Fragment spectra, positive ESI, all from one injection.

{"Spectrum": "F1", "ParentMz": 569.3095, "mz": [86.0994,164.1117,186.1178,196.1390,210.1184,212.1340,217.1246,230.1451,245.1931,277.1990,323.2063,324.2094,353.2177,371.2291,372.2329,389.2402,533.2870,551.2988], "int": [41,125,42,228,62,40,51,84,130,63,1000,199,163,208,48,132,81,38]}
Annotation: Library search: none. Candidate ion formulas, none certain: C35H39F2N4O+, score 0.10. Observed at 140 s.

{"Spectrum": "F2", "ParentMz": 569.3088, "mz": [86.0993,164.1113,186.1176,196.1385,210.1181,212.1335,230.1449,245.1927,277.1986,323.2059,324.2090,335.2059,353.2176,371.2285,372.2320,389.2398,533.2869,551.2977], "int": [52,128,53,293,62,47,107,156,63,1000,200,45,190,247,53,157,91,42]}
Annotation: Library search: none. Candidate ion formulas, none certain: C35H39F2N4O+, score 0.10. Observed at 142 s.

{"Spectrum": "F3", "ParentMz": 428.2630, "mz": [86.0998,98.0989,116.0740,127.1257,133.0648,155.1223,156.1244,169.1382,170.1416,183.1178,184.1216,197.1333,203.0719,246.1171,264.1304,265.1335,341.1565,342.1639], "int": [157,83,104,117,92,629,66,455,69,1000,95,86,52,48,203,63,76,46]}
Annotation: Ion formula probably C20H35N4O6+. The selected precursor is its M+1 isotope peak. Observed at 145 s.

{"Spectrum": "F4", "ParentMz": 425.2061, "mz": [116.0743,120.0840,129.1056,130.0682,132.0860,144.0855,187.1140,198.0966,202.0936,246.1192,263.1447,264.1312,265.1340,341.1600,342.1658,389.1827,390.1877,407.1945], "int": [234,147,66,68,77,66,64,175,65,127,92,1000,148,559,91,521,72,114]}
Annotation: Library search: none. No confident formula. Neutral losses: H2O to 407.1945, 2 H2O to 389.1827. Observed at 152 s.

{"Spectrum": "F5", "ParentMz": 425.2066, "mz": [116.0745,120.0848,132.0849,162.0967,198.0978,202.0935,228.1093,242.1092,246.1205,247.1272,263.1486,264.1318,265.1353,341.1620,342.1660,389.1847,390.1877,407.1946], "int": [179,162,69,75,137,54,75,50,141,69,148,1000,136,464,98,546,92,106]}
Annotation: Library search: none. No confident formula. Neutral losses: H2O to 407.1946, 2 H2O to 389.1847. Observed at 161 s.

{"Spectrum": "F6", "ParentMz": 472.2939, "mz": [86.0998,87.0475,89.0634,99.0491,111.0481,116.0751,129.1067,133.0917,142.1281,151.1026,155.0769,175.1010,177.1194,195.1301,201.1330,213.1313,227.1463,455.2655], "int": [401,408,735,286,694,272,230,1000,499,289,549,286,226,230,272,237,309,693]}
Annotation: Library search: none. No confident formula. Neutral losses: NH3 to 455.2655. Observed at 178 s.

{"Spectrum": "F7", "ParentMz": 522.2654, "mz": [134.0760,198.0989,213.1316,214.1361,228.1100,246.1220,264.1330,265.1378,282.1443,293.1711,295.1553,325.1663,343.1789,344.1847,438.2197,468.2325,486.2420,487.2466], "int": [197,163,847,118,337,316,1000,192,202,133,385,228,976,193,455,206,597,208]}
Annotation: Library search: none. No confident formula. Neutral losses: 2 H2O to 486.2420, 3 H2O to 468.2325. Observed at 180 s.

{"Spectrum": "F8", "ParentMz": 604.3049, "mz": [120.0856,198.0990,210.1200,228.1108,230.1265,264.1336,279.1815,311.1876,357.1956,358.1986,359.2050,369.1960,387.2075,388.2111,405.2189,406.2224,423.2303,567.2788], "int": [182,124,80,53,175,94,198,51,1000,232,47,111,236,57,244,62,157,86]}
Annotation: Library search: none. Candidate ion formulas, none certain: C27H46N3O12+, score 0.09; C31H46N3O7S+, score 0.09; C34H42N3O7+, score 0.08. Observed at 182 s.

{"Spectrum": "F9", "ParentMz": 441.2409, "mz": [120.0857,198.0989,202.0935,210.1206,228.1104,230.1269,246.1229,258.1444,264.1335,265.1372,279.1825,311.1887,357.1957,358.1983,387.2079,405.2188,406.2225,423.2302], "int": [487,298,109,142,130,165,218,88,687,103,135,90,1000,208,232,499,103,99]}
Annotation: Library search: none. No confident formula. Neutral losses: 2 H2O to 405.2188, 3 H2O to 387.2079. Observed at 183 s.

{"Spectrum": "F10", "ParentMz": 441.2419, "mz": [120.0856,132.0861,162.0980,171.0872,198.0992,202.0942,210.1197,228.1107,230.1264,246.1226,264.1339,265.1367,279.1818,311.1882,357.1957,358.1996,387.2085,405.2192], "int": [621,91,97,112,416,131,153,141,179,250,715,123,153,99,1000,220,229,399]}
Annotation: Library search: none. Candidate ion formulas, none certain: C22H37N2O5S+, score 0.27. Neutral losses: 2 H2O to 405.2192, 3 H2O to 387.2085. Observed at 184 s.

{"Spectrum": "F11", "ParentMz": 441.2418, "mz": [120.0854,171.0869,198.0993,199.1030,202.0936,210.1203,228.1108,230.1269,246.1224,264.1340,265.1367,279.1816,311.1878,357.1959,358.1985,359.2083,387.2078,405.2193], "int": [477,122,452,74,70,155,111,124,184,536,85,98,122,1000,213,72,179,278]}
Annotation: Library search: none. Candidate ion formulas, none certain: C22H37N2O5S+, score 0.26. Neutral losses: 2 H2O to 405.2193, 3 H2O to 387.2078. Observed at 186 s.

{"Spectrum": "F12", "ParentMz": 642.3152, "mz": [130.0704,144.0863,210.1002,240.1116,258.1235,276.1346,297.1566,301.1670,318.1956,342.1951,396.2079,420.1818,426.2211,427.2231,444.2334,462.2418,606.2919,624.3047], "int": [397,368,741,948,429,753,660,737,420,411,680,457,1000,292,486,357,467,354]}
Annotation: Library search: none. No confident formula. Neutral losses: H2O to 624.3047, 2 H2O to 606.2919. Observed at 188 s.

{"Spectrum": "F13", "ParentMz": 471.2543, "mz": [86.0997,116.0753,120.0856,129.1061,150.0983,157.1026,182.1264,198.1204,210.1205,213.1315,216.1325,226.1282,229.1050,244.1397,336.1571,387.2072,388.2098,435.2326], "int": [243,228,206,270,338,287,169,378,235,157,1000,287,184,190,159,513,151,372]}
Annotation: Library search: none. No confident formula. Neutral losses: 2 H2O to 435.2326. Observed at 190 s.

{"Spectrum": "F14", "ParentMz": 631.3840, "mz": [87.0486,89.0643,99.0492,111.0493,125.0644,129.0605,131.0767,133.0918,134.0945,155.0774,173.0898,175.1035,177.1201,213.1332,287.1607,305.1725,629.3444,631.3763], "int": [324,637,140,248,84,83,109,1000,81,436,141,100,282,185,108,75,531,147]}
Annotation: Ion formula probably C32H51N6O7+. This ion alone may not settle the call. Much of the strong signal is not assigned to this ion. Observed at 202 s.

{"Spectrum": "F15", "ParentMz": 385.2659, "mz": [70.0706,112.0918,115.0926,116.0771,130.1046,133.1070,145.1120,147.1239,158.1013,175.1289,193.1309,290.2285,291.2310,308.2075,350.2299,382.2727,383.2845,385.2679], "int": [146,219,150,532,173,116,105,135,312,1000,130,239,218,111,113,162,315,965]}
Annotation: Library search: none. No confident formula. Neutral losses: H2O + NH3 to 350.2299. Fragments with one fitting formula: 147.1239 C5H15N4O+. Observed at 245 s.

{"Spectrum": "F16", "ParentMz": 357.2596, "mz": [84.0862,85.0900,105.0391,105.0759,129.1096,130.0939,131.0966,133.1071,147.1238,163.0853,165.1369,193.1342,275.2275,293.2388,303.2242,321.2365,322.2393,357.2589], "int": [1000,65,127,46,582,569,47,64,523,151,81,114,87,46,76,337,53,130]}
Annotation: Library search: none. No confident formula. Neutral losses: 2 H2O to 321.2365. Fragments with one fitting formula: 147.1238 C5H15N4O+. Observed at 245 s.

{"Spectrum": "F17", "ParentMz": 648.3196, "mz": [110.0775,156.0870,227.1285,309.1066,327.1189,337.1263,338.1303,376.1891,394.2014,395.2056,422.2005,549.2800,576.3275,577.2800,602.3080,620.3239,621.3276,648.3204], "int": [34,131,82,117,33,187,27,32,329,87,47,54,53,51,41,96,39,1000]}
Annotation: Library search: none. No confident formula. Neutral losses: CO to 620.3239. Observed at 253 s.

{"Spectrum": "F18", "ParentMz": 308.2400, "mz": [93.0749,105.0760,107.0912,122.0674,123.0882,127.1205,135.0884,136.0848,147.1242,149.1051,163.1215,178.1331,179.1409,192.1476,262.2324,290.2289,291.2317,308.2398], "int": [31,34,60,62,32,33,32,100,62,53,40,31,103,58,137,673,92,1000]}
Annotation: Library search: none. No confident formula. Neutral losses: H2O to 290.2289. Fragments with one fitting formula: 147.1242 C5H15N4O+. Observed at 256 s.

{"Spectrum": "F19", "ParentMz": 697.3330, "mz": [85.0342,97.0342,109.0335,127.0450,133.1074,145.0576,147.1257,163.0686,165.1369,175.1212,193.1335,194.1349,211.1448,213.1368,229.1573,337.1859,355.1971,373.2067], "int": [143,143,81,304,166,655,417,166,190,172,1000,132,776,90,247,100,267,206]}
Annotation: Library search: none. Candidate ion formulas, none certain: C39H43F2N6O4+, score 0.16. Fragments with one fitting formula: 147.1257 C5H15N4O+. Observed at 258 s.

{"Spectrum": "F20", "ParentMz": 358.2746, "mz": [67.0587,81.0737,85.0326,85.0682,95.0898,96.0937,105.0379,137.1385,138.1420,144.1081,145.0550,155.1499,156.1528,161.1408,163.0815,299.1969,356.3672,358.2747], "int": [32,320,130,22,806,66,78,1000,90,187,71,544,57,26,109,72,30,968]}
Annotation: Ion formula probably C23H36NO2+. This ion alone may not settle the call. Much of the strong signal is not assigned to this ion. Observed at 279 s.

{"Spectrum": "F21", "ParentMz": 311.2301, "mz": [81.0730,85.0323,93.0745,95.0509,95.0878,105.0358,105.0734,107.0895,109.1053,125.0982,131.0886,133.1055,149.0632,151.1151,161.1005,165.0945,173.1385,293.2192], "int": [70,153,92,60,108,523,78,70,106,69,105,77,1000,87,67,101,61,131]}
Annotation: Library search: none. No confident formula. Neutral losses: H2O to 293.2192. Fragments with one fitting formula: 95.0878 C7H11+. Observed at 298 s.

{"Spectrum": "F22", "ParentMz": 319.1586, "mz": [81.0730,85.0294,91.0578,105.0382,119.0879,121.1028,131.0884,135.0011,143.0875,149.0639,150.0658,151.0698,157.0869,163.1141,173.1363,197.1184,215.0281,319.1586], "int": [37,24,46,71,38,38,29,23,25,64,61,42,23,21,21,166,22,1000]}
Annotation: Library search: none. No confident formula. Fragments with one fitting formula: 121.1028 C9H13+, 85.0294 C4H5O2+. Observed at 305 s.

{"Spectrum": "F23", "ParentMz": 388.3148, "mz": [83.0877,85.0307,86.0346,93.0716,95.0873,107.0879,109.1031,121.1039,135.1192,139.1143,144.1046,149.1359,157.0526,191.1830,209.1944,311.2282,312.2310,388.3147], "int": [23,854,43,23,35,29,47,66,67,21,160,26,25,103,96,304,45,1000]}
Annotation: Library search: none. No confident formula. Fragments with one fitting formula: 135.1192 C10H15+, 109.1031 C8H13+, 85.0307 C4H5O2+. Observed at 305 s.

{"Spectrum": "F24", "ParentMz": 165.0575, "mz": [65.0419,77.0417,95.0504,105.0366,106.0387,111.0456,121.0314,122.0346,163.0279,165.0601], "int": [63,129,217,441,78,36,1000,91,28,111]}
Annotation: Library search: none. Candidate ion formulas, none certain: C6H13O3S+, score 0.72. If right, neutral C6H12O3S, [M+H]+. Under C6H13O3S+: peaks explained: 121.0314 C4H9O2S+, 105.0366 C4H9OS+, 95.0504 C6H7O+, 77.0417 C3H9S+. Neutral losses: C2H4O2 to 105.0366. Observed at 309 s.

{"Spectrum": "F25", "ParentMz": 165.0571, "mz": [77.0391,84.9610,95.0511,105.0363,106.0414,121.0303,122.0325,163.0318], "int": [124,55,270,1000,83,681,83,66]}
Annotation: Composition C9H9O3+; not identified further. Estimated probability 1.00. Observed at 311 s.
Peak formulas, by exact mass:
  121.0303: C7H5O2+
  95.0511: C6H7O+
  77.0391: C6H5+

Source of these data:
Sample origin: Homo sapiens
Instrument: maXis
Preparation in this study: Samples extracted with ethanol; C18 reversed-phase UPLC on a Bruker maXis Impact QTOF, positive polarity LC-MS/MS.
Material: feces
Clinical group: healthy late preterm infant
Method: C18 RP-UPLC maXis Impact positive mode
